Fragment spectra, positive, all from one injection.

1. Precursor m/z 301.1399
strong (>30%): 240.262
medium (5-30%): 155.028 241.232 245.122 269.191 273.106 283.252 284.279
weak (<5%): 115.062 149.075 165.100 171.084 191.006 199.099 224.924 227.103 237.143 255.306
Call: Tentative composition C16H22NaO4+. This scan alone may not settle the call. RT 15.8 min.

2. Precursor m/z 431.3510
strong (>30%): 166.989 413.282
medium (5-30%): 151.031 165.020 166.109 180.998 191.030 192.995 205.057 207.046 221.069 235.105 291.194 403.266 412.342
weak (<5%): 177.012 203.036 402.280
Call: The ion is C28H47O3+. This scan alone may not settle the call. Much of the strong signal is not assigned to this ion. RT 15.8 min.

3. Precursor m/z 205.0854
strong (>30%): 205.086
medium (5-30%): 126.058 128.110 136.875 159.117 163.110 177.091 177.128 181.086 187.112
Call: Tentative composition C12H13O3+. This scan alone may not settle the call. RT 15.8 min.

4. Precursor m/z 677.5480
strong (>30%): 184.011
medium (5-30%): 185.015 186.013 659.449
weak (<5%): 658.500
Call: Tentative composition C37H76N2O6P+. The selected precursor is its M+2 isotope peak. RT 15.9 min.

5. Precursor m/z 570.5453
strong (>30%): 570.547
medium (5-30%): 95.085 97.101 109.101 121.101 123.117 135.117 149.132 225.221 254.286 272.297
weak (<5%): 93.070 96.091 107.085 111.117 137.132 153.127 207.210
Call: By mass alone: 153.127 C10H17O+, 149.132 C11H17+, 137.132 C10H17+, 135.117 C10H15+, 123.117 C9H15+, 121.101 C9H13+, 111.117 C8H15+, 109.101 C8H13+, 107.085 C8H11+, 97.101 C7H13+, 95.085 C7H11+, 93.070 C7H9+. RT 15.9 min.

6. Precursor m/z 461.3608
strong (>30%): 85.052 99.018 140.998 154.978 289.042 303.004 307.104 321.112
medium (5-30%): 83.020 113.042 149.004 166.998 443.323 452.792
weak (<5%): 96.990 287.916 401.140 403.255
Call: Tentative composition C29H49O4+. This scan alone may not settle the call. Much of the strong signal is not assigned to this ion. RT 16.0 min.

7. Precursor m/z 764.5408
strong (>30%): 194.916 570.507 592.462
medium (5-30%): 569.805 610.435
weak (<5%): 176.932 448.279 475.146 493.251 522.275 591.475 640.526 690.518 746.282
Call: Tentative composition C40H79NO10P+. This scan alone may not settle the call. RT 16.0 min.

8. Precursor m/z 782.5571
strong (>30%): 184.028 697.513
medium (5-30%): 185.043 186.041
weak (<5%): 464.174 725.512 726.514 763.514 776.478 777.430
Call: Tentative composition C44H79NO8P+. The selected precursor is its M+2 isotope peak. RT 16.1 min.

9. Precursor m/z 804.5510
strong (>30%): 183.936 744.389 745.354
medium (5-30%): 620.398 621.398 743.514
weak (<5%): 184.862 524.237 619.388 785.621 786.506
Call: Tentative composition C46H79NO8P+. This scan alone may not settle the call. Much of the strong signal is not assigned to this ion. RT 16.1 min.

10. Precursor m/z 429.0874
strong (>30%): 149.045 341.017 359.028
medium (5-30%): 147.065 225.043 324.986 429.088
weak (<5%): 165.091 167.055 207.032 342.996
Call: Reads as siloxane background ion. RT 16.2 min.

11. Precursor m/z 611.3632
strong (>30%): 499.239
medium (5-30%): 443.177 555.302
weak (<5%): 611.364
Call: Tentative composition C40H52O3P+. Class: Benzene and substituted derivatives. RT 16.4 min.
Candidates for C40H51O3P [M+H]+, with the chance of each: CC(C)(C)c1ccc(OP(Oc2ccc(-c3ccccc3)cc2)Oc2ccc(C(C)(C)C)cc2C(C)(C)C)c(C(C)(C)C)c1 (in silico), p=10%; other, p=90%
Peaks: m/z 443.177 C28H28O3P+; m/z 499.239 C32H36O3P+; m/z 555.302 C36H44O3P+; m/z 611.364 precursor

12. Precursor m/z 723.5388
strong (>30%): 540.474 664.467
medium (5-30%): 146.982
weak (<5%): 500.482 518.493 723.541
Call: A weak lead: SM 34:2;O2, C39H77N2O6P, [M+Na]+. RT 16.4 min.
Peaks: m/z 146.982 C2H5NaO4P+; m/z 540.474 C34H63NNaO2+; m/z 664.467 C36H68NNaO6P+; m/z 723.541 precursor

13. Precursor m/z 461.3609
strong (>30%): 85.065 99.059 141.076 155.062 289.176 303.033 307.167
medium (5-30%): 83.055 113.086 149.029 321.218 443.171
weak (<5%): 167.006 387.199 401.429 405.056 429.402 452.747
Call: Tentative composition C29H49O4+. This scan alone may not settle the call. Much of the strong signal is not assigned to this ion. RT 16.5 min.

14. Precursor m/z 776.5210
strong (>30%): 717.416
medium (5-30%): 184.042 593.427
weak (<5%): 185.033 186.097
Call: The ion is C42H76NNaO8P+. This scan alone may not settle the call. Much of the strong signal is not assigned to this ion. RT 16.5 min.

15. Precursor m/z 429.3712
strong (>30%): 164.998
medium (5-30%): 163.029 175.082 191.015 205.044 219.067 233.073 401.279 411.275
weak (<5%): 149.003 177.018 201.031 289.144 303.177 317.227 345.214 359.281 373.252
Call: The ion is C29H49O2+. This scan alone may not settle the call. Much of the strong signal is not assigned to this ion. RT 16.6 min.

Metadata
Species: Homo sapiens
MS platform: LTQ Velos ETD
Study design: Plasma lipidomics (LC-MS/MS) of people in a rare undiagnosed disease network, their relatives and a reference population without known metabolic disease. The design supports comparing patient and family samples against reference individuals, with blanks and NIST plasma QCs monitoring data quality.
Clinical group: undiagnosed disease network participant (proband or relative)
Material: blood plasma
Method: LC-MS/MS lipidomics positive mode
Dataset: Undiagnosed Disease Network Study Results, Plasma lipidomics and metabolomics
